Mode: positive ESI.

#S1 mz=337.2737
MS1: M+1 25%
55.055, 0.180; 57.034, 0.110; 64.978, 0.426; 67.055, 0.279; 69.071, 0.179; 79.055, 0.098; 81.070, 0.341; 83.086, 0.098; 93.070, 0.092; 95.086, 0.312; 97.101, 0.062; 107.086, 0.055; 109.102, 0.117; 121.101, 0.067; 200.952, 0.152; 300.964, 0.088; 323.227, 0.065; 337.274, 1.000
Ion formula C21H37O3+; adduct and structure open. (p = 1.00). RT = 10.2 min CE 40.
Peak formulas, by exact mass: 337.274 C21H37O3+ (precursor) | 121.101 C9H13+ | 109.102 C8H13+ | 107.086 C8H11+ | 97.101 C7H13+ | 95.086 C7H11+ | 93.070 C7H9+ | 83.086 C6H11+ | 81.070 C6H9+ | 79.055 C6H7+ | 69.071 C5H9+ | 67.055 C5H7+ | 57.034 C3H5O+ | 55.055 C4H7+

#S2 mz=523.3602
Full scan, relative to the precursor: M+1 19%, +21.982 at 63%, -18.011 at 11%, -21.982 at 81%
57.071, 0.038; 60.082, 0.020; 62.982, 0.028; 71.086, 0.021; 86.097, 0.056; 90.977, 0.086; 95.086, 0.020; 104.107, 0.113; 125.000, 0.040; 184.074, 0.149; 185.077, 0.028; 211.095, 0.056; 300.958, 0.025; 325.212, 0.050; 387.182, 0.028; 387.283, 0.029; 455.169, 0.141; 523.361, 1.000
Ion formula C26H53NO7P+; adduct and structure open. Likely class: Glycerophospholipids. What was isolated is the M+1 isotope of that ion. (p = 0.97). RT = 10.2 min CE 40.

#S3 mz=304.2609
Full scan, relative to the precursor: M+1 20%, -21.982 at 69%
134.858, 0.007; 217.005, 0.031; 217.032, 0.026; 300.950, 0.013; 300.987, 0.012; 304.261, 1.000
Best ion formula, uncertain: C18H35NNaO+. May be an in-source fragment. RT = 10.2 min CE 40.

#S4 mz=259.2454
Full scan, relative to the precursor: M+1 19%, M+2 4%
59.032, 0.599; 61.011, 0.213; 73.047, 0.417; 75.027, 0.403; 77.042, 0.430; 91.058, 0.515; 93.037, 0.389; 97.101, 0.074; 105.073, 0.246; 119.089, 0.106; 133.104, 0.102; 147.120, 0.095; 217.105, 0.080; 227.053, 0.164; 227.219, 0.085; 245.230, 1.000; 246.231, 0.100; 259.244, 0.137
Not annotated. RT = 10.2 min CE 40.

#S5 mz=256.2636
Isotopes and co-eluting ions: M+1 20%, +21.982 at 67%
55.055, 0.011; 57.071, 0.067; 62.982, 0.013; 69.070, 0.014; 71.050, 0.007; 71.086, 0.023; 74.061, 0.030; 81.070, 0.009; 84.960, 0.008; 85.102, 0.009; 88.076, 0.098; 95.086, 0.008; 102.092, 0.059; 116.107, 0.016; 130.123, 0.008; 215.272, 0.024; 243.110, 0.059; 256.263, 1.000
Likely Palmitamide, CCCCCCCCCCCCCCCC(N)=O or a close isomer (C16H33NO, [M+H]+). (p = 0.86). RT = 10.2 min CE 40.
Peak formulas, by exact mass: 256.263 C16H34NO+ (precursor) | 130.123 C7H16NO+ loss of C9H18 | 116.107 C6H14NO+ loss of C10H20 | 102.092 C5H12NO+ loss of C11H22 | 95.086 C7H11+ loss of C9H23NO | 88.076 C4H10NO+ loss of C12H24 | 85.102 C6H13+ loss of C10H21NO | 81.070 C6H9+ loss of C10H25NO | 74.061 C3H8NO+ loss of C13H26 | 71.086 C5H11+ loss of C11H23NO | 71.050 C4H7O+ loss of C12H27N | 69.070 C5H9+ loss of C11H25NO | 57.071 C4H9+ loss of C12H25NO | 55.055 C4H7+
Candidates for C16H33NO [M+H]+, with the chance of each: Palmitamide, CCCCCCCCCCCCCCCC(N)=O 0.86 | something else 0.14

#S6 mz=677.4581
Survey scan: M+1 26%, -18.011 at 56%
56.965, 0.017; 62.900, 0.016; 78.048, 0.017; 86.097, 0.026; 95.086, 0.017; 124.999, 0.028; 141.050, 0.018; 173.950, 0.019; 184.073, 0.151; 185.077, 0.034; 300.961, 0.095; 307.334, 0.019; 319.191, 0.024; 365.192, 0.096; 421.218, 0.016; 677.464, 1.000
Fragments with one fitting formula: 95.086 C7H11+, 86.097 C5H12N+. RT = 10.2 min CE 40.

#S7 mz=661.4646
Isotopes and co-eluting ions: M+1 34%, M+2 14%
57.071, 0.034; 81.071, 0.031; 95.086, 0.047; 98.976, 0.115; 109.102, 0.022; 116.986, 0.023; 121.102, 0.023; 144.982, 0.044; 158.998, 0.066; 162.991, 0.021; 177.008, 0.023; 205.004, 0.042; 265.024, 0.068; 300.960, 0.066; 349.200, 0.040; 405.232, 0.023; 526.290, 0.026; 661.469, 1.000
Likely formula C37H66O8 ([M+Na]+, ion C37H66NaO8+). RT = 10.2 min CE 40.

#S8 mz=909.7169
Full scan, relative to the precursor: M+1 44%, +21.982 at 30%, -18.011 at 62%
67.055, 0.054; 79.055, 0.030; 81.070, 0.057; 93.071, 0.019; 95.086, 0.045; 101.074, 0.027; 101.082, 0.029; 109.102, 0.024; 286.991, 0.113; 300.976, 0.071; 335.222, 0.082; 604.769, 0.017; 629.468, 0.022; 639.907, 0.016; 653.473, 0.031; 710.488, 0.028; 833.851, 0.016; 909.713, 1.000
Best ion formula, uncertain: C55H98NaO8+. A better scan would help confirm this. RT = 10.2 min CE 40.

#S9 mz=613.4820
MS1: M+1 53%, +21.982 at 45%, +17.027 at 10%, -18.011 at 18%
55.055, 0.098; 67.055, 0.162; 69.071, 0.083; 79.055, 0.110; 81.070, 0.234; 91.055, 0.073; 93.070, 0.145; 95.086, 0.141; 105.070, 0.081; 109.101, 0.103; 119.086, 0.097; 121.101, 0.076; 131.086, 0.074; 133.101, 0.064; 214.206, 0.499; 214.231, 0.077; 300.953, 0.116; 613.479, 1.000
Fragments with one fitting formula: 133.101 C10H13+, 131.086 C10H11+, 121.101 C9H13+, 119.086 C9H11+, 109.101 C8H13+, 105.070 C8H9+, 95.086 C7H11+, 93.070 C7H9+, 91.055 C7H7+, 81.070 C6H9+, 79.055 C6H7+, 69.071 C5H9+, 67.055 C5H7+, 55.055 C4H7+. RT = 10.2 min CE 40.

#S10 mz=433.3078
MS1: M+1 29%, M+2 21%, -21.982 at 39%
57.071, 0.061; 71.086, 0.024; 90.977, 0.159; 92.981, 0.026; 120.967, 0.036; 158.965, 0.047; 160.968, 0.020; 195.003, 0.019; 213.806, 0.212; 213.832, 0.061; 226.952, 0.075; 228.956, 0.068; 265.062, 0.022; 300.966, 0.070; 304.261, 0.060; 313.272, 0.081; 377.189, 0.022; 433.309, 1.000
Fragments with one fitting formula: 71.086 C5H11+, 57.071 C4H9+. RT = 10.2 min CE 40.

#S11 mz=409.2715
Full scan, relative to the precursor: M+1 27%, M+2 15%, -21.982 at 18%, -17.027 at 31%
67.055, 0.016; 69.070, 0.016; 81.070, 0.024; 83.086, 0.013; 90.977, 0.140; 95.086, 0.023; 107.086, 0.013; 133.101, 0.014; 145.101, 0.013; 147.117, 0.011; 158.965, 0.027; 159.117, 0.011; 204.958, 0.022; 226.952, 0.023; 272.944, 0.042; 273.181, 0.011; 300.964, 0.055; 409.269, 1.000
Fragments with one fitting formula: 159.117 C12H15+, 147.117 C11H15+, 145.101 C11H13+, 133.101 C10H13+, 107.086 C8H11+, 95.086 C7H11+, 83.086 C6H11+, 81.070 C6H9+, 69.070 C5H9+, 67.055 C5H7+. RT = 10.3 min CE 40.

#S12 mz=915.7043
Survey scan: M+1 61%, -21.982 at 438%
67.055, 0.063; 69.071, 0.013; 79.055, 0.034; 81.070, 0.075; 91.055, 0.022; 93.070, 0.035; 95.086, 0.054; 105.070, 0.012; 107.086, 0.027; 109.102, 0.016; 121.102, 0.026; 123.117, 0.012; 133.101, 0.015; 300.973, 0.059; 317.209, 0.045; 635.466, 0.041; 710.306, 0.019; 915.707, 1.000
Likely formula C57H96O7 ([M+Na]+, ion C57H96NaO7+). (p = 0.79). RT = 10.3 min CE 40.
Peak formulas, by exact mass: 915.707 C57H96NaO7+ (precursor) | 635.466 C39H64NaO5+ | 317.209 C18H30NaO3+ | 133.101 C10H13+ | 123.117 C9H15+ | 121.102 C9H13+ | 109.102 C8H13+ | 107.086 C8H11+ | 105.070 C8H9+ | 95.086 C7H11+ | 93.070 C7H9+ | 91.055 C7H7+ | 81.070 C6H9+ | 79.055 C6H7+ | 69.071 C5H9+ | 67.055 C5H7+

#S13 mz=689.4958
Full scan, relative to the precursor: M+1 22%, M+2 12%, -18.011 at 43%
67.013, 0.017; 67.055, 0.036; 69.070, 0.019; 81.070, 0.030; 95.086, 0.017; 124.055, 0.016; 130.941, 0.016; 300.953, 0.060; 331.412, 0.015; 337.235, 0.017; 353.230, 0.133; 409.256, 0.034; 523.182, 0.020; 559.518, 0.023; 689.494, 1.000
Fragments with one fitting formula: 81.070 C6H9+, 69.070 C5H9+, 67.055 C5H7+. RT = 10.3 min CE 40.

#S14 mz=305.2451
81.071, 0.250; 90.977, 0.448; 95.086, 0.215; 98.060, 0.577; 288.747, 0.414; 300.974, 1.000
Fragments with one fitting formula: 98.060 C5H8NO+, 95.086 C7H11+, 81.071 C6H9+. The spectrum may be mixed. RT = 10.3 min CE 40.

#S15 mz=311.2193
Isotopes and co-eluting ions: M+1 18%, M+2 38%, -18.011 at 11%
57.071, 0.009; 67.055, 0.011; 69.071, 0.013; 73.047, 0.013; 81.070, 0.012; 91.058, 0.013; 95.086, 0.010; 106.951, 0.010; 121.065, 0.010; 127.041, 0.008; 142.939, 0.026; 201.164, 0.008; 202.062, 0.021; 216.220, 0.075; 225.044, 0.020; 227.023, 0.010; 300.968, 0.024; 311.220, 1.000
Best ion formula, uncertain: C16H32NaO4+. A better scan would help confirm this. RT = 10.3 min CE 40.

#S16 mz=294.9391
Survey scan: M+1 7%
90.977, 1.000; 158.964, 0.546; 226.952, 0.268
Reads as inorganic or metal-containing ion. (p = 0.80). RT = 10.3 min CE 40.

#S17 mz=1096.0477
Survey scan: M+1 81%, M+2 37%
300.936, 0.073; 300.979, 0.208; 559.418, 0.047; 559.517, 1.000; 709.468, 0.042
Best ion formula, uncertain: C68H136N4NaO4+. This ion alone may not settle the call. Much of the strong signal is not assigned to this ion. RT = 10.3 min CE 40.

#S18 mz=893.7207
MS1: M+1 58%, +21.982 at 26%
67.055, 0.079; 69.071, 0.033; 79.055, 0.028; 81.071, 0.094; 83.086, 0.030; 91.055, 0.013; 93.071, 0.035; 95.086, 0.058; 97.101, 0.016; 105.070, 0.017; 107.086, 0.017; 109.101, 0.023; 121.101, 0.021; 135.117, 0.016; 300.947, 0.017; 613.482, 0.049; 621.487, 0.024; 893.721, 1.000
Best ion formula, uncertain: C55H98NaO7+. RT = 10.3 min CE 40.
Peak formulas, by exact mass: 893.721 C55H98NaO7+ (precursor) | 621.487 C39H66NaO4+ | 613.482 C37H66NaO5+ | 135.117 C10H15+ | 121.101 C9H13+ | 109.101 C8H13+ | 107.086 C8H11+ | 105.070 C8H9+ | 97.101 C7H13+ | 95.086 C7H11+ | 93.071 C7H9+ | 91.055 C7H7+ | 83.086 C6H11+ | 81.071 C6H9+ | 79.055 C6H7+ | 69.071 C5H9+ | 67.055 C5H7+

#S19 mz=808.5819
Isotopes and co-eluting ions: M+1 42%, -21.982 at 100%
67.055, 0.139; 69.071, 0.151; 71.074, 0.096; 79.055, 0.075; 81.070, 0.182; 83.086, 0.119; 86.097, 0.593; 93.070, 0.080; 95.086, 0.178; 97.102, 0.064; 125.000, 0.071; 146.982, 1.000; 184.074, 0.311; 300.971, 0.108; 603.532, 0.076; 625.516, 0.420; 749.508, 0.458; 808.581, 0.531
Best ion formula, uncertain: C44H84NNaO8P+. Likely class: Glycerophospholipids. (p = 0.77). RT = 10.3 min CE 40.
Peak formulas, by exact mass: 808.581 C44H84NNaO8P+ (precursor) | 603.532 C37H72NaO4+ | 146.982 C2H5NaO4P+ | 97.102 C7H13+ | 95.086 C7H11+ | 93.070 C7H9+ | 86.097 C5H12N+ | 83.086 C6H11+ | 81.070 C6H9+ | 79.055 C6H7+ | 69.071 C5H9+ | 67.055 C5H7+

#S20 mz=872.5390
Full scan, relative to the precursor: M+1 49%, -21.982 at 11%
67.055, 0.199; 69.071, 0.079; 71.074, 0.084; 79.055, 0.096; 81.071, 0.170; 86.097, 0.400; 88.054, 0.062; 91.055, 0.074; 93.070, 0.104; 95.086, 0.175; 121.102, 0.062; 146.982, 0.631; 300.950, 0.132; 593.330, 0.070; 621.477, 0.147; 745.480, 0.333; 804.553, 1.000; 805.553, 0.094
Fragments with one fitting formula: 121.102 C9H13+, 95.086 C7H11+, 93.070 C7H9+, 91.055 C7H7+, 86.097 C5H12N+, 79.055 C6H7+, 69.071 C5H9+, 67.055 C5H7+. RT = 10.3 min CE 40.

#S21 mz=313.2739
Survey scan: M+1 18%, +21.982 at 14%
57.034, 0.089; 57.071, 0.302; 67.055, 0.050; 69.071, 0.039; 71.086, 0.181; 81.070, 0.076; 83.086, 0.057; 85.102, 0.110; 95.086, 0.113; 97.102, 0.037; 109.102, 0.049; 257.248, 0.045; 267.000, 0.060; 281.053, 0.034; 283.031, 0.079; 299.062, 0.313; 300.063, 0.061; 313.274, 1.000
Fragments with one fitting formula: 109.102 C8H13+, 97.102 C7H13+, 95.086 C7H11+, 85.102 C6H13+, 83.086 C6H11+, 81.070 C6H9+, 71.086 C5H11+, 69.071 C5H9+, 67.055 C5H7+, 57.034 C3H5O+. RT = 10.3 min CE 40.

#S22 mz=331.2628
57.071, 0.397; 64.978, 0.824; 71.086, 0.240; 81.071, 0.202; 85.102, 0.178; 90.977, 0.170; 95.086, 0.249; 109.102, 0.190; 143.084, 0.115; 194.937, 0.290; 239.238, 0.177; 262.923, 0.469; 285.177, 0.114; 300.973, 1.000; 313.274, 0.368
Fragments with one fitting formula: 109.102 C8H13+, 95.086 C7H11+, 85.102 C6H13+, 81.071 C6H9+, 71.086 C5H11+, 57.071 C4H9+. The spectrum may be mixed. RT = 10.3 min CE 40.

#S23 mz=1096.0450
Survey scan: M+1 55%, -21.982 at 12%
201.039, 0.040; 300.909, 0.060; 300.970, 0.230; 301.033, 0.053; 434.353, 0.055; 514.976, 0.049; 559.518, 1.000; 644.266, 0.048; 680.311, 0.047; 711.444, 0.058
Ion formula C68H136N4NaO4+; adduct and structure open. This ion alone may not settle the call. Much of the strong signal is not assigned to this ion. RT = 10.3 min CE 40.

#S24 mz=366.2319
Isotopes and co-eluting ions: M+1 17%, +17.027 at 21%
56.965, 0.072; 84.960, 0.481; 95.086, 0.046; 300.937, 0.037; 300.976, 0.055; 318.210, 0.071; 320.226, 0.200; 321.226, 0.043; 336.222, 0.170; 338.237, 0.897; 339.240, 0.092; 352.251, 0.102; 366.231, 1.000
Losses from the precursor: CH2O to 336.222. Fragments with one fitting formula: 95.086 C7H11+. RT = 10.3 min CE 40.

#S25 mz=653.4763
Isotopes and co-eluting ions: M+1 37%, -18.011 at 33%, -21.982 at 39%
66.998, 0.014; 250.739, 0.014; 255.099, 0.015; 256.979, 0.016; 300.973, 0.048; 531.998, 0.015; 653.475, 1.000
Best ion formula, uncertain: C39H66NaO6+. A better scan would help confirm this. RT = 10.3 min CE 40.

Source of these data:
Organism: Triticum aestivum
Instrument: Thermo Q Exactive HF-X Orbitrap
Sample: extract: 80% methanol; strain: Zhoumai 22; material: grain; method: positive polarity, C18; chromatography: Reversed phase; Thermo Hypersil GOLD C18 (100 x 2.1mm, 1.9um); sample source: wheat grains
Data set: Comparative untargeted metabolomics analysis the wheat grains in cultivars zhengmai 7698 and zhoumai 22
